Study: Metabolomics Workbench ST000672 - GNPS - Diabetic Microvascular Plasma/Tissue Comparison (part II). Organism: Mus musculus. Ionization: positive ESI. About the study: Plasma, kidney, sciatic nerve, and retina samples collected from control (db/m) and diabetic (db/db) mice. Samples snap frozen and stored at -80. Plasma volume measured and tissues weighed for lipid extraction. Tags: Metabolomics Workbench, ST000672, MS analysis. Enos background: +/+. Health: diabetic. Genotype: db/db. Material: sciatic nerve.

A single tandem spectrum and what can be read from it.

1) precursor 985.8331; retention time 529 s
mz:184.075 int:5 "C12H10NO+"; mz:282.279 int:64 "C18H36NO+"; mz:310.312 int:9 "C20H40NO+"; mz:561.519 int:5; mz:589.554 int:50; mz:700.525 int:15 "C39H75NO7P+"; mz:704.544 int:3; mz:844.645 int:2; mz:845.657 int:4; mz:870.690 int:34 "C50H97NO8P+"; mz:884.711 int:6 "C51H99NO8P+"; mz:884.751 int:3; mz:897.710 int:3; mz:898.706 int:18; mz:968.797 int:100; mz:985.823 int:32 "precursor"
ID: Ion C57H114N2O8P+, likely [M+NH4]+ of C57H110NO8P; structure open. Confidence 0.75.
Chance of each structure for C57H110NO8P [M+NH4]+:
CCCCCCCCC=CCCCCCCCCOCC(COP(=O)(O)OCCNC(=O)CCCCCCCCCCCCCCC)OC(=O)CCCCCCCC=CCCCCCCCC (30%)
other (70%)
